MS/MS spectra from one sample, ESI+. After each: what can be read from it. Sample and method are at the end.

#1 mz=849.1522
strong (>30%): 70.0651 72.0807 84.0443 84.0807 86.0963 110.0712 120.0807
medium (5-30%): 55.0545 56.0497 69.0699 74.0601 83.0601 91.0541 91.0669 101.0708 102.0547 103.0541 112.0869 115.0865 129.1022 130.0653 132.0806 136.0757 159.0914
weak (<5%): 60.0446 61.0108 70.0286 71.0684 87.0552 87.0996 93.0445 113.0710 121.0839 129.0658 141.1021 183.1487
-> Small ions: 159.0914 C10H11N2+, 132.0806 C9H10N+, 130.0653 C9H8N+, 115.0865 C5H11N2O+, 112.0869 C5H10N3+, 110.0712 C5H8N3+, 103.0541 C8H7+, 102.0547 C4H8NO2+, 101.0708 C4H9N2O+, 91.0541 C7H7+, 86.0963 C5H12N+, 84.0807 C5H10N+, 84.0443 C4H6NO+, 83.0601 C4H7N2+, 74.0601 C3H8NO+, 72.0807 C4H10N+, 70.0651 C4H8N+, 69.0699 C5H9+, 56.0497 C3H6N+, 55.0545 C4H7+. Commonly read as 110.0712 (histidine immonium), 86.0963 (leucine or isoleucine immonium), 84.0807 (lysine or pipecolate immonium), though other structures fit. Retention time: 297 s.

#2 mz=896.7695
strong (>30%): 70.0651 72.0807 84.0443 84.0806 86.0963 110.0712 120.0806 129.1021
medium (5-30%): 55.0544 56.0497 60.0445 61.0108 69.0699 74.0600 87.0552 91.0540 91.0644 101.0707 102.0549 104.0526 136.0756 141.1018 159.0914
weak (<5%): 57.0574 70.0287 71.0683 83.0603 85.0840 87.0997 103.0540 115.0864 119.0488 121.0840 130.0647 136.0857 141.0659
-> Small ions: 159.0914 C10H11N2+, 141.1018 C7H13N2O+, 110.0712 C5H8N3+, 102.0549 C4H8NO2+, 101.0707 C4H9N2O+, 91.0540 C7H7+, 87.0552 C3H7N2O+, 86.0963 C5H12N+, 84.0806 C5H10N+, 84.0443 C4H6NO+, 74.0600 C3H8NO+, 72.0807 C4H10N+, 70.0651 C4H8N+, 69.0699 C5H9+, 60.0445 C2H6NO+, 56.0497 C3H6N+, 55.0544 C4H7+. Commonly read as 110.0712 (histidine immonium), 86.0963 (leucine or isoleucine immonium), 84.0806 (lysine or pipecolate immonium), though other structures fit. Retention time: 295 s.

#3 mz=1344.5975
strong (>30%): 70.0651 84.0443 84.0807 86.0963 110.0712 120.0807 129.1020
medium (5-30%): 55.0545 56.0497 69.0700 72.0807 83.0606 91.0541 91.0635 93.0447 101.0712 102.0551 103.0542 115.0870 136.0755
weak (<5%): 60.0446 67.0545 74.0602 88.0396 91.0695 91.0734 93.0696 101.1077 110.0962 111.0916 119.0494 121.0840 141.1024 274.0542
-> Small ions: 115.0870 C5H11N2O+, 110.0712 C5H8N3+, 103.0542 C8H7+, 102.0551 C4H8NO2+, 101.0712 C4H9N2O+, 93.0447 C5H5N2+, 91.0541 C7H7+, 86.0963 C5H12N+, 84.0807 C5H10N+, 84.0443 C4H6NO+, 83.0606 C4H7N2+, 72.0807 C4H10N+, 70.0651 C4H8N+, 69.0700 C5H9+, 56.0497 C3H6N+, 55.0545 C4H7+. Commonly read as 110.0712 (histidine immonium), 86.0963 (leucine or isoleucine immonium), 84.0807 (lysine or pipecolate immonium), though other structures fit. Retention time: 297 s.

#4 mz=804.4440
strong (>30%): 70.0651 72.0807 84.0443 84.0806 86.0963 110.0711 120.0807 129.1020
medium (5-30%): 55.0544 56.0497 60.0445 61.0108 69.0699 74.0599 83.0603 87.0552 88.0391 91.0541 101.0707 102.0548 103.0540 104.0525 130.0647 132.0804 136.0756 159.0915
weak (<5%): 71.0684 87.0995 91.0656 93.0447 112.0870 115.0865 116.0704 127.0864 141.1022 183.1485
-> Small ions: 159.0915 C10H11N2+, 132.0804 C9H10N+, 130.0647 C9H8N+, 110.0711 C5H8N3+, 103.0540 C8H7+, 102.0548 C4H8NO2+, 101.0707 C4H9N2O+, 91.0541 C7H7+, 88.0391 C3H6NO2+, 87.0552 C3H7N2O+, 86.0963 C5H12N+, 84.0806 C5H10N+, 84.0443 C4H6NO+, 83.0603 C4H7N2+, 74.0599 C3H8NO+, 72.0807 C4H10N+, 70.0651 C4H8N+, 69.0699 C5H9+, 60.0445 C2H6NO+, 56.0497 C3H6N+, 55.0544 C4H7+. Commonly read as 110.0711 (histidine immonium), 86.0963 (leucine or isoleucine immonium), 84.0806 (lysine or pipecolate immonium), though other structures fit. Retention time: 296 s.

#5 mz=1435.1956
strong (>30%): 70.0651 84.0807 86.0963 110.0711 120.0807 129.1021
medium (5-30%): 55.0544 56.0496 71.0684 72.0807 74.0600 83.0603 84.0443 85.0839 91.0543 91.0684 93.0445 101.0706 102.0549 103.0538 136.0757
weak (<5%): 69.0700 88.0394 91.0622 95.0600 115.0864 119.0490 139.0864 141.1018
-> Small ions: 110.0711 C5H8N3+, 103.0538 C8H7+, 102.0549 C4H8NO2+, 101.0706 C4H9N2O+, 93.0445 C5H5N2+, 91.0543 C7H7+, 86.0963 C5H12N+, 84.0807 C5H10N+, 84.0443 C4H6NO+, 83.0603 C4H7N2+, 74.0600 C3H8NO+, 72.0807 C4H10N+, 70.0651 C4H8N+, 56.0496 C3H6N+, 55.0544 C4H7+. Commonly read as 110.0711 (histidine immonium), 86.0963 (leucine or isoleucine immonium), 84.0807 (lysine or pipecolate immonium), though other structures fit. Retention time: 295 s.

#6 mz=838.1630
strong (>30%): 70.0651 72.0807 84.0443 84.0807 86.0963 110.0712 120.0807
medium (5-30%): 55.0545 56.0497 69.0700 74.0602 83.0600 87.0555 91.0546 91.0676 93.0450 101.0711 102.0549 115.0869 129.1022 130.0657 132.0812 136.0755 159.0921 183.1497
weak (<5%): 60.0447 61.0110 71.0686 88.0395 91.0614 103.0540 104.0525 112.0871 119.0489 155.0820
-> Small ions: 159.0921 C10H11N2+, 132.0812 C9H10N+, 115.0869 C5H11N2O+, 110.0712 C5H8N3+, 102.0549 C4H8NO2+, 101.0711 C4H9N2O+, 93.0450 C5H5N2+, 91.0546 C7H7+, 87.0555 C3H7N2O+, 86.0963 C5H12N+, 84.0807 C5H10N+, 84.0443 C4H6NO+, 83.0600 C4H7N2+, 74.0602 C3H8NO+, 72.0807 C4H10N+, 70.0651 C4H8N+, 69.0700 C5H9+, 56.0497 C3H6N+, 55.0545 C4H7+. Commonly read as 110.0712 (histidine immonium), 86.0963 (leucine or isoleucine immonium), 84.0807 (lysine or pipecolate immonium), though other structures fit. Retention time: 294 s.

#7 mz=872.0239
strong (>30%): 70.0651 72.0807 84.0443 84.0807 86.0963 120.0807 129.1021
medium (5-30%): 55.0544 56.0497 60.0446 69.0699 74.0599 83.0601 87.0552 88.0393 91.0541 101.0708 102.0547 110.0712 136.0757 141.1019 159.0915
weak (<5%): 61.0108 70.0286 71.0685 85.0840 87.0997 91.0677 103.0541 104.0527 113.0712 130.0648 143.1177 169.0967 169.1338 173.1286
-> Small ions: 159.0915 C10H11N2+, 141.1019 C7H13N2O+, 110.0712 C5H8N3+, 102.0547 C4H8NO2+, 101.0708 C4H9N2O+, 91.0541 C7H7+, 88.0393 C3H6NO2+, 87.0552 C3H7N2O+, 86.0963 C5H12N+, 84.0807 C5H10N+, 84.0443 C4H6NO+, 83.0601 C4H7N2+, 74.0599 C3H8NO+, 72.0807 C4H10N+, 70.0651 C4H8N+, 69.0699 C5H9+, 60.0446 C2H6NO+, 56.0497 C3H6N+, 55.0544 C4H7+. Commonly read as 110.0712 (histidine immonium), 86.0963 (leucine or isoleucine immonium), 84.0807 (lysine or pipecolate immonium), though other structures fit. Retention time: 296 s.

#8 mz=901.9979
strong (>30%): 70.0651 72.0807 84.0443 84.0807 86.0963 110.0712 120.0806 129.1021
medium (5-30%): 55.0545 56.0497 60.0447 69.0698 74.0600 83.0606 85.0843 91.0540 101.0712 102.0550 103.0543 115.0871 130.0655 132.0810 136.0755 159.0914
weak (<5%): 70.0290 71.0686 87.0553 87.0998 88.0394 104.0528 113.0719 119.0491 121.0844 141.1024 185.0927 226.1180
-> Small ions: 159.0914 C10H11N2+, 132.0810 C9H10N+, 130.0655 C9H8N+, 115.0871 C5H11N2O+, 110.0712 C5H8N3+, 103.0543 C8H7+, 102.0550 C4H8NO2+, 101.0712 C4H9N2O+, 91.0540 C7H7+, 86.0963 C5H12N+, 84.0807 C5H10N+, 84.0443 C4H6NO+, 83.0606 C4H7N2+, 74.0600 C3H8NO+, 72.0807 C4H10N+, 70.0651 C4H8N+, 69.0698 C5H9+, 60.0447 C2H6NO+, 56.0497 C3H6N+, 55.0545 C4H7+. Commonly read as 159.0914 (tryptophan immonium), 110.0712 (histidine immonium), 86.0963 (leucine or isoleucine immonium), though other structures fit. Retention time: 296 s.

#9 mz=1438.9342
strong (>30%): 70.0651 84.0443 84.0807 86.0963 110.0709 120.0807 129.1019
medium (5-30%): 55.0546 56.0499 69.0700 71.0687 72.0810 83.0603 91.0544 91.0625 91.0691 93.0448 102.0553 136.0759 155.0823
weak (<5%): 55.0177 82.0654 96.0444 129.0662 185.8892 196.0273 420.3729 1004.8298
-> Small ions: 110.0709 C5H8N3+, 102.0553 C4H8NO2+, 93.0448 C5H5N2+, 91.0544 C7H7+, 86.0963 C5H12N+, 84.0807 C5H10N+, 84.0443 C4H6NO+, 83.0603 C4H7N2+, 72.0810 C4H10N+, 70.0651 C4H8N+, 69.0700 C5H9+, 56.0499 C3H6N+, 55.0546 C4H7+. Commonly read as 110.0709 (histidine immonium), 86.0963 (leucine or isoleucine immonium), 84.0807 (lysine or pipecolate immonium), though other structures fit. Retention time: 296 s.

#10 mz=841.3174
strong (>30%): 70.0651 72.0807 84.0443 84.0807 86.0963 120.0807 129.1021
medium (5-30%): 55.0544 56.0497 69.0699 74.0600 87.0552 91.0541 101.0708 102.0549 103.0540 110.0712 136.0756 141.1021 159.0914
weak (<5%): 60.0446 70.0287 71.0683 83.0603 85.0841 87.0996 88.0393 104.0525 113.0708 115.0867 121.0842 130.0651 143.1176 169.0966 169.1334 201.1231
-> Small ions: 159.0914 C10H11N2+, 141.1021 C7H13N2O+, 110.0712 C5H8N3+, 103.0540 C8H7+, 102.0549 C4H8NO2+, 101.0708 C4H9N2O+, 91.0541 C7H7+, 87.0552 C3H7N2O+, 86.0963 C5H12N+, 84.0807 C5H10N+, 84.0443 C4H6NO+, 74.0600 C3H8NO+, 72.0807 C4H10N+, 70.0651 C4H8N+, 69.0699 C5H9+, 56.0497 C3H6N+, 55.0544 C4H7+. Commonly read as 110.0712 (histidine immonium), 86.0963 (leucine or isoleucine immonium), 84.0807 (lysine or pipecolate immonium), though other structures fit. Retention time: 296 s.

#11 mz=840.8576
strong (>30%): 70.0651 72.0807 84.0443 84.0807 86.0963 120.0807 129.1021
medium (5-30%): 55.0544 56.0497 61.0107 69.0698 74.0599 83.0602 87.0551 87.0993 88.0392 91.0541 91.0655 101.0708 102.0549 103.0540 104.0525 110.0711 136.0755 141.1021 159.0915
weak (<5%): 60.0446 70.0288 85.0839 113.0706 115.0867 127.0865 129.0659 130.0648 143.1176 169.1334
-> Small ions: 159.0915 C10H11N2+, 141.1021 C7H13N2O+, 110.0711 C5H8N3+, 103.0540 C8H7+, 102.0549 C4H8NO2+, 101.0708 C4H9N2O+, 91.0541 C7H7+, 88.0392 C3H6NO2+, 87.0551 C3H7N2O+, 86.0963 C5H12N+, 84.0807 C5H10N+, 84.0443 C4H6NO+, 83.0602 C4H7N2+, 74.0599 C3H8NO+, 72.0807 C4H10N+, 70.0651 C4H8N+, 69.0698 C5H9+, 56.0497 C3H6N+, 55.0544 C4H7+. Commonly read as 110.0711 (histidine immonium), 86.0963 (leucine or isoleucine immonium), 84.0807 (lysine or pipecolate immonium), though other structures fit. Retention time: 295 s.

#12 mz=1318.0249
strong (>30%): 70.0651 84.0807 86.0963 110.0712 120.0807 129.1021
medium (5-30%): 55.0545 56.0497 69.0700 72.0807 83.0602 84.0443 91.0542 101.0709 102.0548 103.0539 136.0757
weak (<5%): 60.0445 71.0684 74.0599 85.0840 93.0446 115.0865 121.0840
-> Small ions: 110.0712 C5H8N3+, 103.0539 C8H7+, 102.0548 C4H8NO2+, 101.0709 C4H9N2O+, 91.0542 C7H7+, 86.0963 C5H12N+, 84.0807 C5H10N+, 84.0443 C4H6NO+, 83.0602 C4H7N2+, 72.0807 C4H10N+, 70.0651 C4H8N+, 69.0700 C5H9+, 56.0497 C3H6N+, 55.0545 C4H7+. Commonly read as 110.0712 (histidine immonium), 86.0963 (leucine or isoleucine immonium), 84.0807 (lysine or pipecolate immonium), though other structures fit. Retention time: 294 s.

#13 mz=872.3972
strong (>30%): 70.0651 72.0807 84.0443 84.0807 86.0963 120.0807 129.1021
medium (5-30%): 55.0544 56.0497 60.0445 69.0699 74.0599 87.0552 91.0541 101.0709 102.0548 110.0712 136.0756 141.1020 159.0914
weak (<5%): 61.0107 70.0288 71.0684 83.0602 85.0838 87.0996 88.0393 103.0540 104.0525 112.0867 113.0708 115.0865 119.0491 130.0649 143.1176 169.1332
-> Small ions: 159.0914 C10H11N2+, 141.1020 C7H13N2O+, 110.0712 C5H8N3+, 102.0548 C4H8NO2+, 101.0709 C4H9N2O+, 91.0541 C7H7+, 87.0552 C3H7N2O+, 86.0963 C5H12N+, 84.0807 C5H10N+, 84.0443 C4H6NO+, 74.0599 C3H8NO+, 72.0807 C4H10N+, 70.0651 C4H8N+, 69.0699 C5H9+, 60.0445 C2H6NO+, 56.0497 C3H6N+, 55.0544 C4H7+. Commonly read as 110.0712 (histidine immonium), 86.0963 (leucine or isoleucine immonium), 84.0807 (lysine or pipecolate immonium), though other structures fit. Retention time: 294 s.

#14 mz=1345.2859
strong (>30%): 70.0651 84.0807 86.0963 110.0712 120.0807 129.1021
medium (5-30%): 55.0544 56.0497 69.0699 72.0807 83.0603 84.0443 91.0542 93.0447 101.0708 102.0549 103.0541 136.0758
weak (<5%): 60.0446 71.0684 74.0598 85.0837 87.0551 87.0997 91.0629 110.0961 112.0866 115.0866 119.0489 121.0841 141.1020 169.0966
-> Small ions: 110.0712 C5H8N3+, 103.0541 C8H7+, 102.0549 C4H8NO2+, 101.0708 C4H9N2O+, 93.0447 C5H5N2+, 91.0542 C7H7+, 86.0963 C5H12N+, 84.0807 C5H10N+, 84.0443 C4H6NO+, 83.0603 C4H7N2+, 72.0807 C4H10N+, 70.0651 C4H8N+, 69.0699 C5H9+, 56.0497 C3H6N+, 55.0544 C4H7+. Commonly read as 110.0712 (histidine immonium), 86.0963 (leucine or isoleucine immonium), 84.0807 (lysine or pipecolate immonium), though other structures fit. Retention time: 294 s.

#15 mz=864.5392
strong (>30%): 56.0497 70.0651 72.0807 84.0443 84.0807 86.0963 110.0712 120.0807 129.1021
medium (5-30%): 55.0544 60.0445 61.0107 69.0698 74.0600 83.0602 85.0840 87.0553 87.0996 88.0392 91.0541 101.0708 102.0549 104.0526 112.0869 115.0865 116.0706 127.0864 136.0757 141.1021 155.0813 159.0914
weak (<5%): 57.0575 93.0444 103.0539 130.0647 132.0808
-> Small ions: 159.0914 C10H11N2+, 155.0813 C7H11N2O2+, 141.1021 C7H13N2O+, 127.0864 C6H11N2O+, 116.0706 C5H10NO2+, 115.0865 C5H11N2O+, 112.0869 C5H10N3+, 110.0712 C5H8N3+, 102.0549 C4H8NO2+, 101.0708 C4H9N2O+, 91.0541 C7H7+, 88.0392 C3H6NO2+, 87.0553 C3H7N2O+, 86.0963 C5H12N+, 84.0807 C5H10N+, 84.0443 C4H6NO+, 83.0602 C4H7N2+, 74.0600 C3H8NO+, 72.0807 C4H10N+, 70.0651 C4H8N+, 69.0698 C5H9+, 60.0445 C2H6NO+, 56.0497 C3H6N+, 55.0544 C4H7+. Commonly read as 110.0712 (histidine immonium), 86.0963 (leucine or isoleucine immonium), 84.0807 (lysine or pipecolate immonium), though other structures fit. Retention time: 295 s.

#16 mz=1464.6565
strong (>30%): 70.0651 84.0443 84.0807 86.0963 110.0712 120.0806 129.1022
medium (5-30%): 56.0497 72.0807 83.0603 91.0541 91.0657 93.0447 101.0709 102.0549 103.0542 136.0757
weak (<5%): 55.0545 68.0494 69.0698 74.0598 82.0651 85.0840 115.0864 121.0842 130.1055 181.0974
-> Small ions: 110.0712 C5H8N3+, 103.0542 C8H7+, 102.0549 C4H8NO2+, 101.0709 C4H9N2O+, 93.0447 C5H5N2+, 91.0541 C7H7+, 86.0963 C5H12N+, 84.0807 C5H10N+, 84.0443 C4H6NO+, 83.0603 C4H7N2+, 72.0807 C4H10N+, 70.0651 C4H8N+, 56.0497 C3H6N+. Commonly read as 110.0712 (histidine immonium), 86.0963 (leucine or isoleucine immonium), 84.0807 (lysine or pipecolate immonium), though other structures fit. Retention time: 296 s.

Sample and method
Organism or sample type: Mus musculus
MS platform: Q Exactive
This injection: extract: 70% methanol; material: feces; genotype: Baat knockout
Study: BAAT knockout mouse metabolome
Accession: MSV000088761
